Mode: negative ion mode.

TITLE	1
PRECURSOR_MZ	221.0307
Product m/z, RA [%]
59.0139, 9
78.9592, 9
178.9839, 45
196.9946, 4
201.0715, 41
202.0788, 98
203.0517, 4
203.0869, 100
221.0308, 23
Losses from the precursor: C3H6 to 178.9839. Low-mass fragments fit 59.0139 C2H3O2-. RT = 470 s CE 50.

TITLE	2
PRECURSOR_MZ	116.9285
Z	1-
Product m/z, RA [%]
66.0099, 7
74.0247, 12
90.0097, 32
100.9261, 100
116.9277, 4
Likely inorganic or metal-containing ion. This scan alone may not settle the call. RT = 478 s CE 40.

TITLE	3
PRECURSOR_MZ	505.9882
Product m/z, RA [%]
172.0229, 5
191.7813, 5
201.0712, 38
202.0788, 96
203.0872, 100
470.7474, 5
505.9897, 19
Probably not a sample metabolite as such: copper adduct ion, CuC13H18N3O12Cl-. RT = 472 s CE 10.

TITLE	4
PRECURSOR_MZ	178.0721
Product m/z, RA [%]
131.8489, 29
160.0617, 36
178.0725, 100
C6H12NO5-; most likely C6H13NO5 as [M-H]-. No structure assigned. This scan alone may not settle the call. The spectrum may be mixed. RT = 468 s CE 30.
Fragment ions: 160.0617 C6H10NO4- (H2O lost); 178.0725 C6H12NO5- precursor

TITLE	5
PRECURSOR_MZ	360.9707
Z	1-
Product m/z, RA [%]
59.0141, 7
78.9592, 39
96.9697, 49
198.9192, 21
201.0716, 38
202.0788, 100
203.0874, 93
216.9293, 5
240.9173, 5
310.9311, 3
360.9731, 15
Losses from the precursor: C6H10O5 to 198.9192. Low-mass fragments fit 59.0141 C2H3O2-. RT = 476 s CE 40.

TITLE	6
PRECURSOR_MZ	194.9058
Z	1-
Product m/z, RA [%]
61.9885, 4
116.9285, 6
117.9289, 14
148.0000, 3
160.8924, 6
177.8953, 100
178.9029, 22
Likely inorganic or metal-containing ion. RT = 474 s CE 40.

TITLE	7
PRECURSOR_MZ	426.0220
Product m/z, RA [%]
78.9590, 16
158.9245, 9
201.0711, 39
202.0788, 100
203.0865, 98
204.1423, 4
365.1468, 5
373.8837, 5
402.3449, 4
Candidate ion formulas, none certain: C17H18BrClN3O3-, score 0.25. RT = 471 s CE 50.

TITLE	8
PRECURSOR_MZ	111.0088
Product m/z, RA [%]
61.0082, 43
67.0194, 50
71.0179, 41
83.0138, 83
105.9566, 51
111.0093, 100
C5H3O3-; most likely C5H4O3 as [M-H]-. No structure assigned. RT = 473 s CE 30.

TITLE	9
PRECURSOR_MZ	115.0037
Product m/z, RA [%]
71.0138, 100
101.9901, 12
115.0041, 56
Tentatively Fumaric acid, O=C(O)C=CC(=O)O (C4H4O4, [M-H]-). This scan alone may not settle the call. The spectrum may be mixed. RT = 473 s CE 10.
Possible structures for C4H4O4 [M-H]- (probability): Fumaric acid, O=C(O)C=CC(=O)O, p=62%; something else, p=38%
Fragment ions: 71.0138 C3H3O2- (CO2 lost); 115.0041 C4H3O4- precursor

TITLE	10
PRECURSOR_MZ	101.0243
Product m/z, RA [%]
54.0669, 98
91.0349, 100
Ion formula probably C4H5O3-. Possibly formed in the source. The spectrum may be mixed. RT = 477 s CE 40.

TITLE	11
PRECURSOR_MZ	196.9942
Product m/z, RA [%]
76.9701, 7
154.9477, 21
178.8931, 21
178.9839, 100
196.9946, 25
Likely inorganic or metal-containing ion. RT = 475 s CE 40.

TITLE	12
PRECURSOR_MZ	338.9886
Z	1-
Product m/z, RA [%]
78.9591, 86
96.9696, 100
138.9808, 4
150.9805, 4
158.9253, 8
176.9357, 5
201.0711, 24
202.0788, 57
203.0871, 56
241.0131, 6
Ion formula probably C6H13O12P2-. RT = 474 s CE 50.
Possible structures for C6H14O12P2 [M-H]- (probability): 1,6-di-O-phosphono-fructose, O=C(COP(=O)(O)O)C(O)C(O)C(O)COP(=O)(O)O, p=45%; something else, p=55%
Fragment ions: 78.9591 O3P-; 96.9696 H2O4P-

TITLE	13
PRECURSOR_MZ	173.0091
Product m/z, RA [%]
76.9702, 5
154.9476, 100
Composition C6H5O6-; not identified further. This ion alone may not settle the call. Much of the strong signal is not assigned to this ion. The spectrum may be mixed. RT = 473 s CE 40.

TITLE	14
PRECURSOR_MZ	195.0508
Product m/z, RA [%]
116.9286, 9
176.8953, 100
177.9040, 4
Ion formula probably C6H11O7-. The spectrum may be mixed. RT = 470 s CE 30.

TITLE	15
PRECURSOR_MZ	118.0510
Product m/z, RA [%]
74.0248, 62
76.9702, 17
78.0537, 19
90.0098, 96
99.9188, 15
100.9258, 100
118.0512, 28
Composition C4H8NO3-; not identified further. The spectrum may be mixed. RT = 474 s CE 25.

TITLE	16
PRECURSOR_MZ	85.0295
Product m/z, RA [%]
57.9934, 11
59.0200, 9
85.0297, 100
Ion formula probably C4H5O2-. Possibly formed in the source. The spectrum may be mixed. RT = 477 s CE 10.

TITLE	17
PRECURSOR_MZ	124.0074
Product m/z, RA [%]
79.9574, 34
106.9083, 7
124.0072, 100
C2H6NO3S-; most likely C2H7NO3S as [M-H]-. No structure assigned. This scan alone may not settle the call. RT = 472 s CE 30.
Possible structures for C2H7NO3S [M-H]- (probability): Taurine, NCCS(=O)(=O)O, p=44%; dimethylsulfamic acid, CN(C)S(=O)(=O)O, p=3%; something else, p=53%

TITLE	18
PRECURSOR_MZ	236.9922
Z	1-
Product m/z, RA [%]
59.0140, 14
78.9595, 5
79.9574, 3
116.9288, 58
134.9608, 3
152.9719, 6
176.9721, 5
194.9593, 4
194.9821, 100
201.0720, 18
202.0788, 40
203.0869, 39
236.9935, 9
Losses from the precursor: C2H2O to 194.9821. Low-mass fragments fit 59.0140 C2H3O2-. RT = 478 s CE 40.

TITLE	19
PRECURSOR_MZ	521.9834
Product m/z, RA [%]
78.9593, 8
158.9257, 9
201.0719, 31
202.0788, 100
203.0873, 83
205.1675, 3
Composition C10H15N5O14P3-; not identified further. RT = 469 s CE 40.

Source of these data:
MS platform: Thermo Orbitrap Exploris 120
Preparation in this study: Colon (25 mg) homogenised in cold 80% methanol, dried, reconstituted; HILIC ( Premier ZHILIC) on Orbitrap Exploris 120, negative ESI, m/z 70-1050, pooled QC runs.
Run type: pooled QC
This injection: material: Colon; chromatography: HILIC; Premier ZHILIC column (2.1 × 100 mm, 1.7 μm)
Title: In Vivo Metabolic Flux Analysis of Glycolysis and the Pentose Phosphate Pathway Using U-¹³C-Glucose Stable Isotope Tracing
